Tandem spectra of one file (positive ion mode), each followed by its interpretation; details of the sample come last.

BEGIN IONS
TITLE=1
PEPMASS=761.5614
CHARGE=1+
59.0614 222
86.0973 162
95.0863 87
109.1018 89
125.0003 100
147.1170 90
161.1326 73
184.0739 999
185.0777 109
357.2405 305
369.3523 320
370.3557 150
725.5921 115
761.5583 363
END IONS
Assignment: Tentatively the lipid SM 39:7;O2 (C44H77N2O6P, [M+H]+). Retention 16.0 min.
Annotated peaks: 59.0614: C2H7N2+ | 86.0973: C5H12N+ | 95.0863: C7H11+ | 109.1018: C8H13+ | 125.0003: C2H6O4P+ | 147.1170: C11H15+ | 161.1326: C12H17+ | 184.0739: C5H15NO4P+ | 761.5583: C44H78N2O6P+ (precursor)

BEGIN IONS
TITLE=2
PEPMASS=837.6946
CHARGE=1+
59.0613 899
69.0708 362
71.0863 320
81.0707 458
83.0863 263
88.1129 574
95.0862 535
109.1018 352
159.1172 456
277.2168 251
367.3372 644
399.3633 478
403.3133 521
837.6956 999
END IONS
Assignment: Ion formula C52H94NaO6+; adduct and structure open. Likely class: Glycerolipids. This ion alone may not settle the call. Retention 16.0 min.
Annotated peaks: 69.0708: C5H9+ | 71.0863: C5H11+ | 81.0707: C6H9+ | 83.0863: C6H11+ | 95.0862: C7H11+ | 109.1018: C8H13+ | 159.1172: C12H15+ | 837.6956: C52H94NaO6+ (precursor)

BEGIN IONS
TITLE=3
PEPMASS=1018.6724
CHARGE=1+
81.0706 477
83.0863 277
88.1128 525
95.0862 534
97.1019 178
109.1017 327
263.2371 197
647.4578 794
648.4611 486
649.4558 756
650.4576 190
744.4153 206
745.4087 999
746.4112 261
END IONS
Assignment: Low-mass fragments fit 109.1017 C8H13+, 97.1019 C7H13+, 95.0862 C7H11+, 88.1128 C5H14N+, 83.0863 C6H11+, 81.0706 C6H9+. No formula scored well. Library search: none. Retention 16.0 min.

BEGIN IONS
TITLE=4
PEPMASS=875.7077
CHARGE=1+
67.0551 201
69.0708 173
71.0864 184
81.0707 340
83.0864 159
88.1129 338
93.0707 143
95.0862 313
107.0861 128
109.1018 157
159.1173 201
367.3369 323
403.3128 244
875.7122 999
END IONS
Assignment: Ion formula probably C55H96NaO6+. Retention 16.0 min.
Annotated peaks: 67.0551: C5H7+ | 69.0708: C5H9+ | 71.0864: C5H11+ | 81.0707: C6H9+ | 83.0864: C6H11+ | 93.0707: C7H9+ | 95.0862: C7H11+ | 107.0861: C8H11+ | 109.1018: C8H13+ | 159.1173: C12H15+ | 875.7122: C55H96NaO6+ (precursor)

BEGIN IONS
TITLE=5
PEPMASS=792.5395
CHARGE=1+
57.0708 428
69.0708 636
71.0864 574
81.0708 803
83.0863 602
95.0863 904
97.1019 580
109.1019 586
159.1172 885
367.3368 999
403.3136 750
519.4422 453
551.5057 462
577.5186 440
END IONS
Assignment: Low-mass fragments fit 109.1019 C8H13+, 97.1019 C7H13+, 95.0863 C7H11+, 83.0863 C6H11+, 81.0708 C6H9+, 71.0864 C5H11+, 69.0708 C5H9+, 57.0708 C4H9+. No formula scored well. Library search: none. Retention 16.0 min.

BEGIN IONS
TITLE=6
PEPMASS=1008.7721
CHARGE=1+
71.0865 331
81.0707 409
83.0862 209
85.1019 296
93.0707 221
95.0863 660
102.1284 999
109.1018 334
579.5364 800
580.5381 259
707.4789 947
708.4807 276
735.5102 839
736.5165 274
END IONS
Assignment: Low-mass fragments fit 109.1018 C8H13+, 102.1284 C6H16N+, 95.0863 C7H11+, 93.0707 C7H9+, 85.1019 C6H13+, 83.0862 C6H11+, 81.0707 C6H9+, 71.0865 C5H11+. No formula scored well. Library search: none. Retention 16.0 min.

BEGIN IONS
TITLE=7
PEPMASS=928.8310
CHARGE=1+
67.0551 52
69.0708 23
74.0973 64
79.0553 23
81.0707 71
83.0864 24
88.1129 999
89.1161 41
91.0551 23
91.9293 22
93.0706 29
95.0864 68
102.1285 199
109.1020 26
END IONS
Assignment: Ion formula probably C59H110NO6+. Retention 16.0 min.
Annotated peaks: 67.0551: C5H7+ | 81.0707: C6H9+ | 95.0864: C7H11+

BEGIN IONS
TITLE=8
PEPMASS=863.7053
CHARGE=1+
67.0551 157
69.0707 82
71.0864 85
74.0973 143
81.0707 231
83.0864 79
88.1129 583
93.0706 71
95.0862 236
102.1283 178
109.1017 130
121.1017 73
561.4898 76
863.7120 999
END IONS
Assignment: Ion formula probably C54H96NaO6+. This scan alone may not settle the call. Retention 16.0 min.
Annotated peaks: 67.0551: C5H7+ | 69.0707: C5H9+ | 71.0864: C5H11+ | 81.0707: C6H9+ | 83.0864: C6H11+ | 93.0706: C7H9+ | 95.0862: C7H11+ | 109.1017: C8H13+ | 121.1017: C9H13+ | 863.7120: C54H96NaO6+ (precursor)

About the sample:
Sample origin: Homo sapiens
Acquired on: Q-Exactive
Preparation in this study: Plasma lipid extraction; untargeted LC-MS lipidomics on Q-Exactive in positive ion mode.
Clinical group: normal control
Method: positive mode LC-MS, Q-Exactive
Material: plasma
Study: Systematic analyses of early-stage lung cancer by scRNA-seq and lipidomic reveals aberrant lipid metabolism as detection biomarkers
